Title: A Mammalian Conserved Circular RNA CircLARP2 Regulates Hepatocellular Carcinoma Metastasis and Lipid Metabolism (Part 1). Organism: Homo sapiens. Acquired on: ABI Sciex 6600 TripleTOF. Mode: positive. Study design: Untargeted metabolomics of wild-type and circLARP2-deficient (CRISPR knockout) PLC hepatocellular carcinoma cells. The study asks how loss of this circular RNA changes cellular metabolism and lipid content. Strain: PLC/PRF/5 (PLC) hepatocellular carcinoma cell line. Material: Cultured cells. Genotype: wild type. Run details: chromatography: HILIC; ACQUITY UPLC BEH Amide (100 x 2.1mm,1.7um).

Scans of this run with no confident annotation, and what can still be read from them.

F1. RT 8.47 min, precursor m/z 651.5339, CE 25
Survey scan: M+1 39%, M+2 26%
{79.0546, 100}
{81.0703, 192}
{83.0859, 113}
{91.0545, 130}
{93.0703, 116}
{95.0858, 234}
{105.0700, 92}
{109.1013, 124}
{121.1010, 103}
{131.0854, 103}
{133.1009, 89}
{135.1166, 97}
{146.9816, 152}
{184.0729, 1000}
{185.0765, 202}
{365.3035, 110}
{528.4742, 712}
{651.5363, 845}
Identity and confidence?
By mass alone: 135.1166 C10H15+, 133.1009 C10H13+, 131.0854 C10H11+, 121.1010 C9H13+, 109.1013 C8H13+, 105.0700 C8H9+, 95.0858 C7H11+, 93.0703 C7H9+, 91.0545 C7H7+, 83.0859 C6H11+, 81.0703 C6H9+, 79.0546 C6H7+.

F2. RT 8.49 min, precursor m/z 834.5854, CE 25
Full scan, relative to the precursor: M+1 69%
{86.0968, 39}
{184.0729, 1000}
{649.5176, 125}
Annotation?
A weak lead: PC 36:2;O3, C44H84NO11P, [M+H]+. Confidence 0.51.
Assigned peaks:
  184.0729 = C5H15NO4P+

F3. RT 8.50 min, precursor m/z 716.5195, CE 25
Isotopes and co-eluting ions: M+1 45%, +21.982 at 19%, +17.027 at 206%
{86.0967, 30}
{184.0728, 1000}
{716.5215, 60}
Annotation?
C39H75NO8P+; most likely C39H74NO8P as [M+H]+. No structure assigned. Likely class: Glycerophospholipids. Confidence 0.82.
Assigned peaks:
  716.5215 = precursor
  184.0728 = C5H15NO4P+

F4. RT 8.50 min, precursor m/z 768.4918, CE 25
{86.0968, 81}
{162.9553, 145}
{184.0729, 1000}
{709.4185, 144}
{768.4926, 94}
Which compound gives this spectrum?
Tentative composition C40H76KNO8P+. Likely class: Glycerophospholipids. Another ion of the same compound would help confirm this. Confidence 0.88. The spectrum may be mixed.
Assigned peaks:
  768.4926 = precursor
  162.9553 = C2H5KO4P+
  86.0968 = C5H12N+

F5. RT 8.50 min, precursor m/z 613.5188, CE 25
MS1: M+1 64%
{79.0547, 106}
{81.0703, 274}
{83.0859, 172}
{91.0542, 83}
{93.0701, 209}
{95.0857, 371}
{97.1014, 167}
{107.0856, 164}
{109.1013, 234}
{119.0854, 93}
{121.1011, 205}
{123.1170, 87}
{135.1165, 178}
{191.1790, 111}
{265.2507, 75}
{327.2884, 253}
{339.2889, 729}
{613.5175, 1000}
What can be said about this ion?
Tentative composition C40H69O4+.
Assigned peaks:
  613.5175 = precursor
  339.2889 = C21H39O3+
  191.1790 = C14H23+
  135.1165 = C10H15+
  123.1170 = C9H15+
  121.1011 = C9H13+
  119.0854 = C9H11+
  109.1013 = C8H13+
  107.0856 = C8H11+
  97.1014 = C7H13+
  95.0857 = C7H11+
  93.0701 = C7H9+
  91.0542 = C7H7+
  83.0859 = C6H11+
  81.0703 = C6H9+
  79.0547 = C6H7+

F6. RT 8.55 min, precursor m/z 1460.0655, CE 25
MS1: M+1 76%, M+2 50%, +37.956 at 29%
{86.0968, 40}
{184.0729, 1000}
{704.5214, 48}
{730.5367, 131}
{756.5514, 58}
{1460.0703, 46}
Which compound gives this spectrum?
Probably PC 32:2, C40H76NO8P, as [2M+H]+. Another ion of the same compound would help confirm this. Confidence 0.75.
Assigned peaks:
  1460.0703 = precursor
  184.0729 = C5H15NO4P+
  86.0968 = C5H12N+

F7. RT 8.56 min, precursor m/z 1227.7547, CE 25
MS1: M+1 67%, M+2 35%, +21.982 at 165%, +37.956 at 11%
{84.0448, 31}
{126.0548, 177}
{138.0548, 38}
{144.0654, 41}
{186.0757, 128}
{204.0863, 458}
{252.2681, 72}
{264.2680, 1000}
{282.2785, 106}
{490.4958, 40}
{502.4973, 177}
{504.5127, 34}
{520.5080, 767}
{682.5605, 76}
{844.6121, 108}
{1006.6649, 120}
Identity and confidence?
Tentatively CCCCCCCCCCCCCC=CC(O)C(COC1OC(CO)C(OC2OC(COC3OC(CO)C(O)C(O)C3NC(C)=O)C(O)C(OC3OC(CO)C(O)C(O)C3O)C2O)C(O)C1O)NC(=O)CCCCCCCCCCCCCCC or a related isomer (C60H110N2O23, [M+H]+). Likely class: Sphingolipids. Confidence 0.53.
Possible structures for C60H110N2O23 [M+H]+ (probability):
  0.22 Gb4Cer d18:1/16:0, CCCCCCCCCCCCCC=CC(O)C(COC1OC(CO)C(OC2OC(CO)C(OC3OC(CO)C(O)C(OC4OC(CO)C(O)C(O)C4NC(C)=O)C3O)C(O)C2O)C(O)C1O)NC(=O)CCCCCCCCCCCCCCC
  0.04 iGb4Cer d18:1/16:0, CCCCCCCCCCCCCC=CC(O)C(COC1OC(CO)C(OC2OC(CO)C(O)C(OC3OC(CO)C(O)C(OC4OC(CO)C(O)C(O)C4NC(C)=O)C3O)C2O)C(O)C1O)NC(=O)CCCCCCCCCCCCCCC
  0.04 CCCCCCCCCCCCCC=CC(O)C(COC1OC(CO)C(OC2OC(CO)C(OC3OC(CO)C(O)C(O)C3NC(C)=O)C(OC3OC(CO)C(O)C(O)C3O)C2O)C(O)C1O)NC(=O)CCCCCCCCCCCCCCC
  0.04 CCCCCCCCCCCCCC=CC(O)C(COC1OC(CO)C(OC2OC(COC3OC(CO)C(O)C(O)C3NC(C)=O)C(O)C(OC3OC(CO)C(O)C(O)C3O)C2O)C(O)C1O)NC(=O)CCCCCCCCCCCCCCC
  0.66 not listed
Assigned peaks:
  502.4973 = C34H64NO+
  282.2785 = C18H36NO+
  264.2680 = C18H34N+
  252.2681 = C17H34N+
  204.0863 = C8H14NO5+
  186.0757 = C8H12NO4+
  144.0654 = C6H10NO3+
  126.0548 = C6H8NO2+

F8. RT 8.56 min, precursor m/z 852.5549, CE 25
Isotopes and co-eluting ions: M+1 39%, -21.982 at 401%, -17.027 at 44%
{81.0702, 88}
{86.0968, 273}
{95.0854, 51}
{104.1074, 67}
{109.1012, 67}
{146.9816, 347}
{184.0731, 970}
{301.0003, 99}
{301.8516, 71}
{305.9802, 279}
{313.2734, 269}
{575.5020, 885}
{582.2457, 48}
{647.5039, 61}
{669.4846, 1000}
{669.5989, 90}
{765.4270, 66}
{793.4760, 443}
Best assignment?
By mass alone: 109.1012 C8H13+, 104.1074 C5H14NO+, 95.0854 C7H11+, 86.0968 C5H12N+, 81.0702 C6H9+.
